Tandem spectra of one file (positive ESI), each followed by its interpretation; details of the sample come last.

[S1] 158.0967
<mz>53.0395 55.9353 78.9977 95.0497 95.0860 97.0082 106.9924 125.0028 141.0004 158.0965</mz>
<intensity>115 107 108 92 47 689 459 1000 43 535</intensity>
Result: Fragments with one fitting formula: 53.0395 C4H5+. tR 3.6 min.

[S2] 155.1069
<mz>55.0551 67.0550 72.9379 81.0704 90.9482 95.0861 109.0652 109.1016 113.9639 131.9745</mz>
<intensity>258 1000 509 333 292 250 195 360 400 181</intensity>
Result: Neutral losses: CH2O2 to 109.1016, C2H6O to 109.0652, C2H4O2 to 95.0861. Peaks explained: 109.1016 C8H13+, 109.0652 C7H9O+, 95.0861 C7H11+, 81.0704 C6H9+, 67.0550 C5H7+, 55.0551 C4H7+. Likely formula C9H14O2 ([M+H]+, ion C9H15O2+). tR 3.6 min.
Possible structures for C9H14O2 [M+H]+ (probability): 2-nonen-4-olide, CCCCCC1C=CC(=O)O1 12% | something else 88%

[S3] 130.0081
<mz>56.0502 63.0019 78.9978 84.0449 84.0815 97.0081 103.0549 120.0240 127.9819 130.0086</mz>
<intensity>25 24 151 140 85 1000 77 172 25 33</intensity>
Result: Likely aluminium adduct ion: AlC3H5NO3+. tR 3.6 min.

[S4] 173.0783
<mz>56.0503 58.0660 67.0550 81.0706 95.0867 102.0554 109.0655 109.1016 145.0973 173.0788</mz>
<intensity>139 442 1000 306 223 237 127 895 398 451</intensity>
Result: Ion formula C6H14NaO4+; adduct and structure open. Another ion of the same compound would help confirm this. Some main peaks are unassigned, so the spectrum may be mixed. tR 3.6 min.

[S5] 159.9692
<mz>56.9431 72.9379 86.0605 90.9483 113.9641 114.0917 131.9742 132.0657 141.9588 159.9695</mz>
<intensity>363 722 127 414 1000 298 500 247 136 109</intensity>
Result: Reads as inorganic or metal-containing ion. tR 3.7 min.

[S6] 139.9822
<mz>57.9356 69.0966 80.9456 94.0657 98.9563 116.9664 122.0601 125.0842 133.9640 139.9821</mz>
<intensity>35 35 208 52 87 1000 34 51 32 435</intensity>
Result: Reads as inorganic or metal-containing ion. tR 3.7 min.

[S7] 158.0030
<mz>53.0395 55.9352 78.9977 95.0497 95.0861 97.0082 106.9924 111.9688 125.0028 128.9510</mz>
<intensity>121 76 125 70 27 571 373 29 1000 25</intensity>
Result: Fragments with one fitting formula: 53.0395 C4H5+. tR 3.7 min.

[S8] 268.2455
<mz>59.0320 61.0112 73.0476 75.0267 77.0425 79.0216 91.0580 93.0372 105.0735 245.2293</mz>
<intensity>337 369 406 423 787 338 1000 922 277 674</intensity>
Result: Unassigned. tR 3.7 min.

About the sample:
Source: Mus musculus domesticus
Acquired on: Q Exactive
Material: serum
Study: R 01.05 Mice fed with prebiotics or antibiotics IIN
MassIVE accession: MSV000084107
